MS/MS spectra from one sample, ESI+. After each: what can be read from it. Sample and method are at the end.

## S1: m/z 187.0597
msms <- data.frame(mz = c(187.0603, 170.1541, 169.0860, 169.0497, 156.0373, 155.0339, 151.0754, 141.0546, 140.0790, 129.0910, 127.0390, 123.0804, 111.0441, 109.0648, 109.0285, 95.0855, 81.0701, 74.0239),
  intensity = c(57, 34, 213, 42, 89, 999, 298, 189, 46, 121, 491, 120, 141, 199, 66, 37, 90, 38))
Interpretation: Likely formula C8H10O5 ([M+H]+, ion C8H11O5+). (p = 0.79). Retention 1.6 min.
Assigned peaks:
  187.0603 C8H11O5+ (precursor)
  169.0497 C8H9O4+ (H2O lost)
  155.0339 C7H7O4+ (CH4O lost)
  141.0546 C7H9O3+ (CH2O2 lost)
  127.0390 C6H7O3+ (C2H4O2 lost)
  111.0441 C6H7O2+ (C2H4O3 lost)
  109.0648 C7H9O+ (CH2O4 lost)
  109.0285 C6H5O2+ (C2H6O3 lost)
  81.0701 C6H9+

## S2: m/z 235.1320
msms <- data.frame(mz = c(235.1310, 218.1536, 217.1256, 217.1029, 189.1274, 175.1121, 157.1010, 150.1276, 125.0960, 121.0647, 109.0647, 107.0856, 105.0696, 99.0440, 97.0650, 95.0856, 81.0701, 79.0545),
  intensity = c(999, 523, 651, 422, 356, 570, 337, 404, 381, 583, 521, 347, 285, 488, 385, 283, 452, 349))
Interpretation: Precursor loses CH2O2 to 189.1274, C2H4O2 to 175.1121. Fragments with one fitting formula: 157.1010 C12H13+, 107.0856 C8H11+, 105.0696 C8H9+, 97.0650 C6H9O+, 95.0856 C7H11+, 81.0701 C6H9+, 79.0545 C6H7+. Retention 2.1 min.

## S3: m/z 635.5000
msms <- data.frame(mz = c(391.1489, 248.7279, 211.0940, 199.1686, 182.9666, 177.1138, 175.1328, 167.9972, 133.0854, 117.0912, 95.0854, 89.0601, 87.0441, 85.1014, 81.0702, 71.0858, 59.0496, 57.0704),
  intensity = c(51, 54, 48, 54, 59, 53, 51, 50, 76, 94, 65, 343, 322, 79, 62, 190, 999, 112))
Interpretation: Candidate ion formulas, none certain: C37H67N2O6+ (79% of fragment height); C40H68NaO4+ (78% of fragment height). Fragments with one fitting formula: 117.0912 C6H13O2+, 95.0854 C7H11+, 89.0601 C4H9O2+, 87.0441 C4H7O2+, 85.1014 C6H13+, 81.0702 C6H9+, 71.0858 C5H11+, 59.0496 C3H7O+, 57.0704 C4H9+. Commonly read as 89.0601 (polyethylene glycol unit), though other structures fit. Retention 6.1 min.

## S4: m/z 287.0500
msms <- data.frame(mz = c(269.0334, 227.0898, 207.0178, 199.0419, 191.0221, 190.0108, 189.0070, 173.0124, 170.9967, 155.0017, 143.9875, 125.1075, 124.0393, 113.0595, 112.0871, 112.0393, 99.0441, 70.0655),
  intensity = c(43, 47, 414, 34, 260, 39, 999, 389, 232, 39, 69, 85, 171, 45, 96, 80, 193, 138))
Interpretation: Fragments with one fitting formula: 112.0393 C5H6NO2+, 99.0441 C5H7O2+, 70.0655 C4H8N+. Retention 0.5 min.

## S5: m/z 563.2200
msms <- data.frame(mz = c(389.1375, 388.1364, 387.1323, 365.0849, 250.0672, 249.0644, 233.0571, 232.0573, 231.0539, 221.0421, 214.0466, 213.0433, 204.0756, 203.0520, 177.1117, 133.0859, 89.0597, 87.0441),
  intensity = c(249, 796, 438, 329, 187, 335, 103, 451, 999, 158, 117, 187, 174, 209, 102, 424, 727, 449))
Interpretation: Fragments with one fitting formula: 89.0597 C4H9O2+, 87.0441 C4H7O2+. Commonly read as 89.0597 (polyethylene glycol unit), though other structures fit. Retention 2.0 min.

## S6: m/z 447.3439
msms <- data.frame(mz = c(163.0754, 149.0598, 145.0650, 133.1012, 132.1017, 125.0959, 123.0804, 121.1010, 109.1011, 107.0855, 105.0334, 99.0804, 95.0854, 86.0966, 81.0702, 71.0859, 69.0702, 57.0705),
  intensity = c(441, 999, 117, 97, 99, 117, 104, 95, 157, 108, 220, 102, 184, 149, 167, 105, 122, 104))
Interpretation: Candidate ion formulas, none certain: C23H47N2O6+ (100% of fragment height). Fragments with one fitting formula: 133.1012 C10H13+, 121.1010 C9H13+, 109.1011 C8H13+, 107.0855 C8H11+, 95.0854 C7H11+, 86.0966 C5H12N+, 81.0702 C6H9+, 71.0859 C5H11+, 69.0702 C5H9+, 57.0705 C4H9+. Retention 3.8 min.

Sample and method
Sample origin: Homo sapiens
Instrument: Q Exactive
Material: oral cavity swab
Extract: ethanol-water (9:1)
Method: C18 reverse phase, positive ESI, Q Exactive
Time: day 6
